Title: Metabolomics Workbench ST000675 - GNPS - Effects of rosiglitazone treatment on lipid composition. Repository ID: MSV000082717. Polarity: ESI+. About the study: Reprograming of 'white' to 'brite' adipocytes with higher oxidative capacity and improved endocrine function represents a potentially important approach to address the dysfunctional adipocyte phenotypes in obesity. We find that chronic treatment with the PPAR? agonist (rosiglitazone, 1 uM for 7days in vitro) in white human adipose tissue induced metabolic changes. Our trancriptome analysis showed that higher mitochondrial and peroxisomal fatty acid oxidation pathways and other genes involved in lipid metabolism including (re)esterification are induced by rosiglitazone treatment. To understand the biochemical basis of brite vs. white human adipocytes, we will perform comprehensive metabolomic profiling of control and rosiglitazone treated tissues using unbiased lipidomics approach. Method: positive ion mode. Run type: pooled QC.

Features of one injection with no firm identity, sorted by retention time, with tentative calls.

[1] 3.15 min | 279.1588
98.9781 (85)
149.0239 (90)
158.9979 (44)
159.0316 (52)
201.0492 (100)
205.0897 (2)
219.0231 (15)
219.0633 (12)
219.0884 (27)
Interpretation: Reads as calcium adduct ion (CaC10H27N2O4+). Estimated probability 0.73.

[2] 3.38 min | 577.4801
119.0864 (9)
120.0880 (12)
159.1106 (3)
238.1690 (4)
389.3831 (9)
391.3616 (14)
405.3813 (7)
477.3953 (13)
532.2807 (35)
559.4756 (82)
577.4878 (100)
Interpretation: Tentative composition C36H65O5+. This ion alone may not settle the call. Estimated probability 0.84.
Peak assignments: 119.0864: C9H11+; 477.3953: C30H53O4+; 559.4756: C36H63O4+ loss of H2O; 577.4878: C36H65O5+ precursor

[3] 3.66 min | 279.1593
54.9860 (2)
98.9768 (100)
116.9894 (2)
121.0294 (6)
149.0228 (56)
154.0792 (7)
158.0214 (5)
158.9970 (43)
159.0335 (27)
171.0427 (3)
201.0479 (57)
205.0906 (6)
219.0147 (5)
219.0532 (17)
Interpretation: Reads as calcium adduct ion (CaC10H27N2O4+). Estimated probability 0.73.

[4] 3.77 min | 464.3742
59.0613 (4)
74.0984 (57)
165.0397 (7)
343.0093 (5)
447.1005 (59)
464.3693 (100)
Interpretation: Reads as siloxane background ion. A better scan would help confirm this. Estimated probability 0.91.

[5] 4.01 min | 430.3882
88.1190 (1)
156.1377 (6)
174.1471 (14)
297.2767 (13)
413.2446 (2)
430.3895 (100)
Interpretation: Ion formula C25H52NO4+; adduct and structure open. A better scan would help confirm this.

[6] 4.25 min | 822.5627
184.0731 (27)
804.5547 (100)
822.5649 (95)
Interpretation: Tentatively the lipid PC 38:6;O (C46H80NO9P, [M+H]+). Estimated probability 0.64.
Peak assignments: 184.0731: C5H15NO4P+; 804.5547: C46H79NO8P+ loss of H2O; 822.5649: C46H81NO9P+ precursor

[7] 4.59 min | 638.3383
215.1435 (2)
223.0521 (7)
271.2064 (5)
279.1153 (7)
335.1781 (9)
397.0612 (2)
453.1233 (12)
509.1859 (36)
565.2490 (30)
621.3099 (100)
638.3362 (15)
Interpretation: Tentative composition C33H54NO7P2+. Estimated probability 0.59.
Chance of each structure for C33H50O7P2 [M+NH4]+: CC(C)(C)c1ccc(OP2OCC3(CO2)COP(=O)(Oc2ccc(C(C)(C)C)cc2C(C)(C)C)OC3)c(C(C)(C)C)c1 38%; other 62%
Peak assignments: 223.0521: C11H12O3P+; 271.2064: C19H27O+; 453.1233: C21H27O7P2+; 509.1859: C25H35O7P2+; 565.2490: C29H43O7P2+ loss of C4H11N; 621.3099: C33H51O7P2+ loss of NH3; 638.3362: C33H54NO7P2+ precursor

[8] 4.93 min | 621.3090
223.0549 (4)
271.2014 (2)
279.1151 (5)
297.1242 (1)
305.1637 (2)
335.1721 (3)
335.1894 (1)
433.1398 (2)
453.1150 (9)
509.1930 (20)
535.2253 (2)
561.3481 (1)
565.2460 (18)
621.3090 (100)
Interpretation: Ion formula C33H51O7P2+; adduct and structure open. A better scan would help confirm this.

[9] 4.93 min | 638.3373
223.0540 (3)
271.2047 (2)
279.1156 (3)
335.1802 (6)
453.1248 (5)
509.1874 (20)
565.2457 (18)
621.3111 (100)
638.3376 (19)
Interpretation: Tentative composition C33H54NO7P2+. Estimated probability 0.59.
Chance of each structure for C33H50O7P2 [M+NH4]+: CC(C)(C)c1ccc(OP2OCC3(CO2)COP(=O)(Oc2ccc(C(C)(C)C)cc2C(C)(C)C)OC3)c(C(C)(C)C)c1 38%; other 62%
Peak assignments: 335.1802: C26H23+; 453.1248: C21H27O7P2+; 509.1874: C25H35O7P2+; 565.2457: C29H43O7P2+ loss of C4H11N; 621.3111: C33H51O7P2+ loss of NH3; 638.3376: C33H54NO7P2+ precursor

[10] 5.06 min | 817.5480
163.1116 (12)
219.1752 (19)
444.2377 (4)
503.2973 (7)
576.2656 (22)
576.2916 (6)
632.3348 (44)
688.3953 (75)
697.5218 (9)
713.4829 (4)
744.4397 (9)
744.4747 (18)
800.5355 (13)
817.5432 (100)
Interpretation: Tentative composition C48H73N4O7+. A better scan would help confirm this. Estimated probability 0.66.
Peak assignments: 163.1116: C11H15O+; 219.1752: C15H23O+; 444.2377: C25H34NO6+; 632.3348: C36H46N3O7+; 688.3953: C40H54N3O7+; 744.4747: C45H64N2O7+•; 817.5432: C48H73N4O7+ precursor

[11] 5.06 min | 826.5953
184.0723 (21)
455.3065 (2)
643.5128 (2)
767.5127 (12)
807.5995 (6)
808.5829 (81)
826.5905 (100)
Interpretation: Tentatively the lipid PC 38:4;O (C46H84NO9P, [M+H]+). A better scan would help confirm this. Estimated probability 0.68.
Peak assignments: 184.0723: C5H15NO4P+; 808.5829: C46H83NO8P+ loss of H2O; 826.5905: C46H85NO9P+ precursor

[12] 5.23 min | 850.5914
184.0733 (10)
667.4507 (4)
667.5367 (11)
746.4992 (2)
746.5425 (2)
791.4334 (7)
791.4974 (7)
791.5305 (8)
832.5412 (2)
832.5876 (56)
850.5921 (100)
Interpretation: Probably PC 40:6;O, C48H84NO9P, as [M+H]+. Estimated probability 0.80.
Peak assignments: 184.0733: C5H15NO4P+; 832.5876: C48H83NO8P+ loss of H2O; 850.5921: C48H85NO9P+ precursor

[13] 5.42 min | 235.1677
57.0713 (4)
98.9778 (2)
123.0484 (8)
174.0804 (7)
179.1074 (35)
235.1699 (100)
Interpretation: Tentative composition C15H23O2+. Estimated probability 0.90.
Chance of each structure for C15H22O2 [M+H]+: Petasol, C=C(C)C1CC2(C)C(=CC1=O)CCC(O)C2C 35%; butyl 4-tert-butylbenzoate, CCCCOC(=O)c1ccc(C(C)(C)C)cc1 5%; other 60%
Peak assignments: 179.1074: C11H15O2+ loss of C4H8; 235.1699: C15H23O2+ precursor

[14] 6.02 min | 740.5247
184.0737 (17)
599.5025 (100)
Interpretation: Tentative composition C41H75NO8P+. Class: Glycerophospholipids. Estimated probability 0.90.
Peak assignments: 184.0737: C5H15NO4P+; 599.5025: C39H67O4+

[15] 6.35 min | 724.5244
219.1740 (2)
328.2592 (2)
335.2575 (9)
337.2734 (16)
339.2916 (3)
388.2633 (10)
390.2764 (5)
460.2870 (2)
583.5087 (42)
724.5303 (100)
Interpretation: Tentatively the lipid PE O-36:5 (C41H74NO7P, [M+H]+). Estimated probability 0.62.
Peak assignments: 219.1740: C15H23O+; 335.2575: C21H35O3+; 337.2734: C21H37O3+; 339.2916: C21H39O3+; 390.2764: C20H41NO4P+; 583.5087: C39H67O3+; 724.5303: C41H75NO7P+ precursor

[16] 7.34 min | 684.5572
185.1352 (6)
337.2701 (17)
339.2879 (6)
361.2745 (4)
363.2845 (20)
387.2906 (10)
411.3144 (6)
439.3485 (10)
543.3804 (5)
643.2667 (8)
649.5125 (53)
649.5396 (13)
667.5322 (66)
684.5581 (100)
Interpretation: Tentative composition C43H74NO5+. A better scan would help confirm this.

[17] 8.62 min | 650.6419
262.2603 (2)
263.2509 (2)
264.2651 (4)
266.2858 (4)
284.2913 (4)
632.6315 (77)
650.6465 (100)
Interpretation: Likely formula C42H83NO3 ([M+H]+, ion C42H84NO3+). Class: Sphingolipids. A better scan would help confirm this. Estimated probability 0.83.
Peak assignments: 266.2858: C18H36N+; 632.6315: C42H82NO2+ loss of H2O; 650.6465: C42H84NO3+ precursor

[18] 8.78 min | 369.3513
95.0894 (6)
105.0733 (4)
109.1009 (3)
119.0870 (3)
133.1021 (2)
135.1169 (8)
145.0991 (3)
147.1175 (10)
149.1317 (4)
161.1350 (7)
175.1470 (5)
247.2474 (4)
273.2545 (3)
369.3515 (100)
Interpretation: Ion formula C27H45+; adduct and structure open. A better scan would help confirm this.

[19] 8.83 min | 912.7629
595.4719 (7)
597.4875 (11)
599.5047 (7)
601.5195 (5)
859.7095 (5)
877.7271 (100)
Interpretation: Tentative composition C57H102NO7+.
Peak assignments: 595.4719: C39H63O4+; 597.4875: C39H65O4+; 599.5047: C39H67O4+; 601.5195: C39H69O4+; 877.7271: C57H97O6+ loss of H2O + NH3

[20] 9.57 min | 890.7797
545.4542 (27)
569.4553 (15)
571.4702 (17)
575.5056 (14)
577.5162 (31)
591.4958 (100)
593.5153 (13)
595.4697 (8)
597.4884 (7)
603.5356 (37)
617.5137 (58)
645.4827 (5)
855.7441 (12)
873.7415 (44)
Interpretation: Tentative composition C55H104NO7+.
Peak assignments: 545.4542: C35H61O4+; 575.5056: C37H67O4+; 577.5162: C37H69O4+; 591.4958: C37H67O5+; 593.5153: C37H69O5+; 603.5356: C39H71O4+; 617.5137: C39H69O5+; 855.7441: C55H99O6+ loss of H2O + NH3

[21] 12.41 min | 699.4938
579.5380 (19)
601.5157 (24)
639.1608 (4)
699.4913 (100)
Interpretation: Likely formula C37H73O8P ([M+Na]+, ion C37H73NaO8P+). Class: Glycerophospholipids. A better scan would help confirm this. Estimated probability 0.84.
Peak assignments: 601.5157: C37H70NaO4+ loss of H3PO4; 699.4913: C37H73NaO8P+ precursor

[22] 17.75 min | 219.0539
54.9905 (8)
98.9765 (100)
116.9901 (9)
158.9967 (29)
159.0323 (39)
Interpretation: Reads as metal adduct ion. Estimated probability 0.60.

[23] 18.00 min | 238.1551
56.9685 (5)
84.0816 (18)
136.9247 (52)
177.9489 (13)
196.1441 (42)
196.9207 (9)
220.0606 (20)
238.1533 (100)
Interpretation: Losses from the precursor: C2H2O to 196.1441. Fragments with one fitting formula: 84.0816 C5H10N+. Possible markers: 84.0816 (lysine or pipecolate immonium).

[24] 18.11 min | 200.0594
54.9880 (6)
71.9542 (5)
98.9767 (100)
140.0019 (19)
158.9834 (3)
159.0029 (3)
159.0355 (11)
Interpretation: Reads as calcium adduct ion (CaC7H14NO3+). Estimated probability 0.58.

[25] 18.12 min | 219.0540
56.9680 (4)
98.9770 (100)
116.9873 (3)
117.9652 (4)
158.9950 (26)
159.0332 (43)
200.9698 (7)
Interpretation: Reads as metal adduct ion. Estimated probability 0.60.

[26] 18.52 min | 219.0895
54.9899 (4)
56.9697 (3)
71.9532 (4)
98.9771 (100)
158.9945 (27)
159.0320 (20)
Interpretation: Reads as metal adduct ion. Estimated probability 0.71.
